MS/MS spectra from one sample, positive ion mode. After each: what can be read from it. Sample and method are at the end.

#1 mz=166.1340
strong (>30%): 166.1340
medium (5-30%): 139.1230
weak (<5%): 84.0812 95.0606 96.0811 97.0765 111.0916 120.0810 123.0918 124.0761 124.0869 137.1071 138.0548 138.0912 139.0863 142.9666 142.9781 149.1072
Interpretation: Best ion formula, uncertain: C9H16N3+. Confidence 0.86. Elutes at 30 s.
Fragment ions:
- 84.0812: C5H10N+ (loss of C4H6N2)
- 95.0606: C5H7N2+ (loss of C4H9N)
- 96.0811: C6H10N+ (loss of C3H6N2)
- 97.0765: C5H9N2+ (loss of C4H7N)
- 111.0916: C6H11N2+ (loss of C3H5N)
- 120.0810: C8H10N+ (loss of CH6N2)
- 123.0918: C7H11N2+ (loss of C2H5N)
- 124.0869: C6H10N3+ (loss of C3H6)
- 137.1071: C8H13N2+ (loss of CH3N)
- 139.1230: C8H15N2+ (loss of HCN)
- 149.1072: C9H13N2+ (loss of NH3)
- 166.1340: C9H16N3+ precursor

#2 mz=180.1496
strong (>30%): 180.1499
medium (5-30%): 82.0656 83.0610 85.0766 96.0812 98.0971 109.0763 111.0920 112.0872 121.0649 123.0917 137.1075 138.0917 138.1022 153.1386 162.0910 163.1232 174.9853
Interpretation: Best ion formula, uncertain: C10H18N3+. Confidence 0.65. Elutes at 30 s.
Fragment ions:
- 82.0656: C5H8N+ (loss of C5H10N2)
- 83.0610: C4H7N2+ (loss of C6H11N)
- 85.0766: C4H9N2+ (loss of C6H9N)
- 96.0812: C6H10N+ (loss of C4H8N2)
- 98.0971: C6H12N+ (loss of C4H6N2)
- 109.0763: C6H9N2+ (loss of C4H9N)
- 111.0920: C6H11N2+ (loss of C4H7N)
- 112.0872: C5H10N3+ (loss of C5H8)
- 123.0917: C7H11N2+ (loss of C3H7N)
- 137.1075: C8H13N2+ (loss of C2H5N)
- 138.1022: C7H12N3+ (loss of C3H6)
- 153.1386: C9H17N2+ (loss of HCN)
- 163.1232: C10H15N2+ (loss of NH3)
- 180.1499: C10H18N3+ precursor

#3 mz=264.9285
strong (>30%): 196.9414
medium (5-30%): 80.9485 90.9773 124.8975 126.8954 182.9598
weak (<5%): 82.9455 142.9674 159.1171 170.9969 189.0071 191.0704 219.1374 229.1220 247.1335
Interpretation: Reads as inorganic or metal-containing ion. Confidence 0.80. Elutes at 45 s.

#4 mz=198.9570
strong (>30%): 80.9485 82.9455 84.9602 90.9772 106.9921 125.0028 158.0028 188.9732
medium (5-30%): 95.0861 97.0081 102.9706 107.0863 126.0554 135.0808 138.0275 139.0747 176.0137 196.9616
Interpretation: Reads as inorganic or metal-containing ion. A better scan would help confirm this. Confidence 0.78. Elutes at 46 s.

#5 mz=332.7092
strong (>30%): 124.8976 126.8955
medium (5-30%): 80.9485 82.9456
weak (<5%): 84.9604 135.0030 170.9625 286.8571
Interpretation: Reads as inorganic or metal-containing ion. Confidence 0.80. Elutes at 47 s.

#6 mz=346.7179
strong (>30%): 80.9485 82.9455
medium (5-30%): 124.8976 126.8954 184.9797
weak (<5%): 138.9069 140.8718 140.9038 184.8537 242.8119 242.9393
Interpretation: Reads as inorganic or metal-containing ion. Confidence 0.80. Elutes at 58 s.

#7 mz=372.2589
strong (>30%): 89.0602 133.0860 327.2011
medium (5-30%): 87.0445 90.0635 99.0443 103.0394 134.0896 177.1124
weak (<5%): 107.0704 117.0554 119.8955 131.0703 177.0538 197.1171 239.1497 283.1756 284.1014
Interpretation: Likely formula C16H34O8 ([M+NH4]+, ion C16H38NO8+). Likely class: Organooxygen compounds. Confidence 0.86. Elutes at 222 s.
Chance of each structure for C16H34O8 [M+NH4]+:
- CCOCCOCCOCCOCCOCCOCCOCCO (30%)
- CCC(O)COCCOCCOCCOCCOCCOCCO (5%)
- something else (65%)
Fragment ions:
- 87.0445: C4H7O2+
- 89.0602: C4H9O2+
- 99.0443: C5H7O2+
- 103.0394: C4H7O3+
- 133.0860: C6H13O3+
- 177.1124: C8H17O4+
- 283.1756: C12H27O7+ (loss of C4H11NO)

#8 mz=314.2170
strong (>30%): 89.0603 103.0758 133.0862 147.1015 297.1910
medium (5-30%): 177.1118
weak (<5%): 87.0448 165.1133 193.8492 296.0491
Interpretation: [M+NH4]+ of C13H28O7, probably hexaethylene glycol monomethyl ether, COCCOCCOCCOCCOCCOCCO. Likely class: Organooxygen compounds. Confidence 0.80. Elutes at 240 s.
Chance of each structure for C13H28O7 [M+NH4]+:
- hexaethylene glycol monomethyl ether, COCCOCCOCCOCCOCCOCCO (80%)
- something else (20%)
Fragment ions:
- 89.0603: C4H9O2+
- 103.0758: C5H11O2+ (piece *CCOCCOC)
- 133.0862: C6H13O3+
- 147.1015: C7H15O3+ (piece *CCOCCOCCOC)
- 297.1910: C13H29O7+ (loss of NH3)

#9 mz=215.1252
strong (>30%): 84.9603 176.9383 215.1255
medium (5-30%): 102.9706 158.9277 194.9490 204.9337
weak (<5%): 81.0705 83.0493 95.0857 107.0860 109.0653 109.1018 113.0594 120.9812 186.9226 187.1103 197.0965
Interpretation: Reads as inorganic or metal-containing ion. Confidence 0.80. Elutes at 240 s.

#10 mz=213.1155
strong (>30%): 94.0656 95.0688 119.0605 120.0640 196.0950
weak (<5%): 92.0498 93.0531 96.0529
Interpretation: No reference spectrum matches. No confident formula. Fragments with one fitting formula: 119.0605 C7H7N2+, 94.0656 C6H8N+. Elutes at 266 s.

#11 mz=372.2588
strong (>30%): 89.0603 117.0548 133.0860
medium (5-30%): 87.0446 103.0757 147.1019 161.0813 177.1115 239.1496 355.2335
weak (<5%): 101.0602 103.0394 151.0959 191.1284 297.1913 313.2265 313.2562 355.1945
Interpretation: Likely formula C16H34O8 ([M+NH4]+, ion C16H38NO8+). Confidence 0.90. Elutes at 271 s.
Fragment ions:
- 87.0446: C4H7O2+
- 89.0603: C4H9O2+
- 103.0757: C5H11O2+
- 117.0548: C5H9O3+
- 133.0860: C6H13O3+
- 147.1019: C7H15O3+
- 161.0813: C7H13O4+
- 191.1284: C9H19O4+
- 239.1496: C10H23O6+
- 355.2335: C16H35O8+ (loss of NH3)

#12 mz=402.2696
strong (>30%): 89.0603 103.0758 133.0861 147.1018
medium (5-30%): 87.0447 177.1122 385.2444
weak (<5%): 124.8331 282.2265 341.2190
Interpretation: [M+NH4]+ of C17H36O9, probably COCCOCCOCCOCCOCCOCCOCCOCCO. Likely class: Organooxygen compounds. Confidence 0.77. Elutes at 272 s.
Chance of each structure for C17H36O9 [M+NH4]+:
- COCCOCCOCCOCCOCCOCCOCCOCCO (77%)
- something else (23%)
Fragment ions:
- 87.0447: C4H7O2+
- 89.0603: C4H9O2+
- 103.0758: C5H11O2+ (piece *CCOCCOC)
- 133.0861: C6H13O3+
- 147.1018: C7H15O3+ (piece *CCOCCOCCOC)
- 177.1122: C8H17O4+
- 341.2190: C15H33O8+ (loss of C2H7NO)
- 385.2444: C17H37O9+ (loss of NH3)

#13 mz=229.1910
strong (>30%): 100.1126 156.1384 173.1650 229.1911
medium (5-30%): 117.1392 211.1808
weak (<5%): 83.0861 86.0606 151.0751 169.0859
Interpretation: [M+H]+ of C12H24N2O2, probably N-[6-(propanoylamino)hexyl]propanamide, CCC(=O)NCCCCCCNC(=O)CC. Likely class: Carboxylic acids and derivatives. Confidence 0.74. Elutes at 275 s.
Chance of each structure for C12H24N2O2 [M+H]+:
- N-[6-(propanoylamino)hexyl]propanamide, CCC(=O)NCCCCCCNC(=O)CC (74%)
- something else (26%)
Fragment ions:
- 100.1126: C6H14N+
- 117.1392: C6H17N2+
- 156.1384: C9H18NO+ (piece *CCCCCCNC(=O)CC)
- 173.1650: C9H21N2O+ (piece *NCCCCCCNC(=O)CC)
- 211.1808: C12H23N2O+ (loss of H2O)
- 229.1911: C12H25N2O2+ precursor

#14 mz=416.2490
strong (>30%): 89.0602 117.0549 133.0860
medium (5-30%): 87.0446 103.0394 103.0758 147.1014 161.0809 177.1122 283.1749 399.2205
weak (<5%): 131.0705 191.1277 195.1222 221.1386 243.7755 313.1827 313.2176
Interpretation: Tentatively COC(=O)COCCOCCOCCOCCOCCOCCOCCO or a related isomer (C17H34O10, [M+NH4]+). Likely class: Carboxylic acids and derivatives. Confidence 0.52. Elutes at 280 s.
Chance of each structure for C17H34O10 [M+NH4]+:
- COC(=O)COCCOCCOCCOCCOCCOCCOCCO (38%)
- something else (62%)
Fragment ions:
- 87.0446: C4H7O2+
- 89.0602: C4H9O2+
- 103.0394: C4H7O3+
- 103.0758: C5H11O2+
- 117.0549: C5H9O3+
- 133.0860: C6H13O3+
- 147.1014: C7H15O3+
- 161.0809: C7H13O4+
- 177.1122: C8H17O4+

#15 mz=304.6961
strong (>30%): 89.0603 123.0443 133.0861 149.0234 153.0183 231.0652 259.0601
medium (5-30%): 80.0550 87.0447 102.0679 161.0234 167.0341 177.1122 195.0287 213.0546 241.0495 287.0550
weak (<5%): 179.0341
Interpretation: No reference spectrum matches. No confident formula. Fragments with one fitting formula: 89.0603 C4H9O2+, 87.0447 C4H7O2+. Possible markers: 89.0603 (polyethylene glycol unit). Elutes at 289 s.

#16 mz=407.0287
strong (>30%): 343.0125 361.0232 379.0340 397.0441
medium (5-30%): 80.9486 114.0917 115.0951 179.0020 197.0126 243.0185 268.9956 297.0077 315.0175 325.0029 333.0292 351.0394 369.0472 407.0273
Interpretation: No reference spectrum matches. Candidate ion formulas, none certain: C17H12ClN2O8+, score 0.09. Neutral losses: C2H2O3 to 333.0292. Fragments with one fitting formula: 114.0917 C6H12NO+. Elutes at 306 s.

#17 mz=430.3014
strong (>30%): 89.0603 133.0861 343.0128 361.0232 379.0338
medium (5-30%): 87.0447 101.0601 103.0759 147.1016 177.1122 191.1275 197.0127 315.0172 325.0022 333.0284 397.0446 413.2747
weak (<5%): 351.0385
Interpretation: Best ion formula, uncertain: C19H44NO9+. Confidence 0.51. Elutes at 311 s.
Fragment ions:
- 87.0447: C4H7O2+
- 89.0603: C4H9O2+
- 101.0601: C5H9O2+
- 103.0759: C5H11O2+
- 133.0861: C6H13O3+
- 147.1016: C7H15O3+
- 177.1122: C8H17O4+
- 191.1275: C9H19O4+
- 413.2747: C19H41O9+ (loss of NH3)

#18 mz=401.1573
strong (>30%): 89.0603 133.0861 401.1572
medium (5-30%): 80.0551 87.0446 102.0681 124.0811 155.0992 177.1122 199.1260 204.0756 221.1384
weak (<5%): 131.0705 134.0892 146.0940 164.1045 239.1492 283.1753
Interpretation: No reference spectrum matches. Candidate ion formulas, none certain: C15H30O10P+, score 0.42. Fragments with one fitting formula: 133.0861 C6H13O3+, 89.0603 C4H9O2+, 87.0446 C4H7O2+. Possible markers: 133.0861 (polyethylene glycol unit), 89.0603 (polyethylene glycol unit). Elutes at 311 s.

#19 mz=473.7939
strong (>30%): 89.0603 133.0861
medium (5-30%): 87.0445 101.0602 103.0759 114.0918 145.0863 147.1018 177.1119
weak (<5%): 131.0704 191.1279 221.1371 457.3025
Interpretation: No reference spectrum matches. No confident formula. Fragments with one fitting formula: 147.1018 C7H15O3+, 145.0863 C7H13O3+, 133.0861 C6H13O3+, 114.0918 C6H12NO+, 103.0759 C5H11O2+, 101.0602 C5H9O2+, 89.0603 C4H9O2+, 87.0445 C4H7O2+. Possible markers: 133.0861 (polyethylene glycol unit), 89.0603 (polyethylene glycol unit). Elutes at 320 s.

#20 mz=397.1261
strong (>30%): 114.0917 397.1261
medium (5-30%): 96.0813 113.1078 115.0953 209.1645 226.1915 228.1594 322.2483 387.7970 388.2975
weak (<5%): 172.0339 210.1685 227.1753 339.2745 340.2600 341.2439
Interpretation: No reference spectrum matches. No confident formula. Fragments with one fitting formula: 114.0917 C6H12NO+, 113.1078 C6H13N2+, 96.0813 C6H10N+. Elutes at 336 s.

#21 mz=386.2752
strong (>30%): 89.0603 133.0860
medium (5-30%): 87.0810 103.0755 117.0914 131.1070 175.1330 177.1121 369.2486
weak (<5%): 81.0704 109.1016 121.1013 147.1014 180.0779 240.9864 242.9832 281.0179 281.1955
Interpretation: [M+NH4]+ of C17H36O8; best candidate, uncertain: CCCOCCOCCOCCOCCOCCOCCOCCO. Likely class: Organooxygen compounds. Confidence 0.62. Elutes at 337 s.
Chance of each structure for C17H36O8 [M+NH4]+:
- CCCOCCOCCOCCOCCOCCOCCOCCO (62%)
- CC(C)OCCOCCOCCOCCOCCOCCOCCO (6%)
- something else (32%)
Fragment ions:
- 87.0810: C5H11O+
- 89.0603: C4H9O2+
- 103.0755: C5H11O2+
- 109.1016: C8H13+
- 117.0914: C6H13O2+
- 131.1070: C7H15O2+
- 133.0860: C6H13O3+
- 147.1014: C7H15O3+
- 175.1330: C9H19O3+
- 177.1121: C8H17O4+
- 369.2486: C17H37O8+ (loss of NH3)

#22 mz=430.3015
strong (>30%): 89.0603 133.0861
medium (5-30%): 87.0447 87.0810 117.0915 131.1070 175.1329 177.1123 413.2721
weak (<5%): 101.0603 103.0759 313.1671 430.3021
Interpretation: [M+NH4]+ of C19H40O9; best candidate, uncertain: CCCOCCOCCOCCOCCOCCOCCOCCOCCO. Likely class: Organooxygen compounds. Confidence 0.55. Elutes at 346 s.
Chance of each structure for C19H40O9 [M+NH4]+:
- CCCOCCOCCOCCOCCOCCOCCOCCOCCO (55%)
- CC(C)OCCOCCOCCOCCOCCOCCOCCOCCO (7%)
- something else (38%)
Fragment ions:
- 87.0447: C4H7O2+
- 87.0810: C5H11O+
- 89.0603: C4H9O2+
- 117.0915: C6H13O2+
- 131.1070: C7H15O2+
- 133.0861: C6H13O3+
- 175.1329: C9H19O3+
- 177.1123: C8H17O4+
- 430.3021: C19H44NO9+ precursor

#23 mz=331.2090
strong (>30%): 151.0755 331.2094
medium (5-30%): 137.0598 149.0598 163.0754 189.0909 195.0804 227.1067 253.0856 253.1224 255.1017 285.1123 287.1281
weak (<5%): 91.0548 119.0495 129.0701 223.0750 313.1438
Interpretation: Best ion formula, uncertain: C15H32NaO6+. This ion alone may not settle the call. Elutes at 357 s.

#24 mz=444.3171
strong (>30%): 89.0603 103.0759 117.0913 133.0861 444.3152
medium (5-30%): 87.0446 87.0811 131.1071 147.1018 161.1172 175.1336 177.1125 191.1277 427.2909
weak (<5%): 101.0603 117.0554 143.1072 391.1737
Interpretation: Likely formula C20H42O9 ([M+NH4]+, ion C20H46NO9+). Likely class: Organooxygen compounds. Confidence 0.90. Elutes at 360 s.
Fragment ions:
- 87.0446: C4H7O2+
- 87.0811: C5H11O+
- 89.0603: C4H9O2+
- 101.0603: C5H9O2+
- 103.0759: C5H11O2+
- 117.0913: C6H13O2+
- 131.1071: C7H15O2+
- 133.0861: C6H13O3+
- 147.1018: C7H15O3+
- 161.1172: C8H17O3+
- 175.1336: C9H19O3+
- 177.1125: C8H17O4+
- 191.1277: C9H19O4+
- 427.2909: C20H43O9+ (loss of NH3)
- 444.3152: C20H46NO9+ precursor

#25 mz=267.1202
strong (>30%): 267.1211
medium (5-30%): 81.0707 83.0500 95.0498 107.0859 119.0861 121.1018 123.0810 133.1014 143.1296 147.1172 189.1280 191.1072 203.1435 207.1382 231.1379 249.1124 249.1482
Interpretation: Best ion formula, uncertain: C12H20NaO5+. The call may need more than this one scan. Confidence 0.64. Elutes at 362 s.
Fragment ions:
- 81.0707: C6H9+
- 83.0500: C5H7O+
- 95.0498: C6H7O+
- 107.0859: C8H11+
- 119.0861: C9H11+
- 121.1018: C9H13+
- 123.0810: C8H11O+
- 133.1014: C10H13+
- 147.1172: C11H15+
- 191.1072: C12H15O2+ (loss of H5NaO3)
- 267.1211: C12H20NaO5+ precursor

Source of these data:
Source given for the study: environmental samples
Mass spectrometer: Q Exactive
Study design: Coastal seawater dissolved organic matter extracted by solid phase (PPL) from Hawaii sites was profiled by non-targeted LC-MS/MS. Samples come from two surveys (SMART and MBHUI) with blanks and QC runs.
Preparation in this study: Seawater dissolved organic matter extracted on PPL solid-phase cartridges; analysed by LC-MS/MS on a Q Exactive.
This injection: setting: coastal survey (MBHUI); material: seawater dissolved organic matter (PPL extract); extract: PPL solid phase extraction
Data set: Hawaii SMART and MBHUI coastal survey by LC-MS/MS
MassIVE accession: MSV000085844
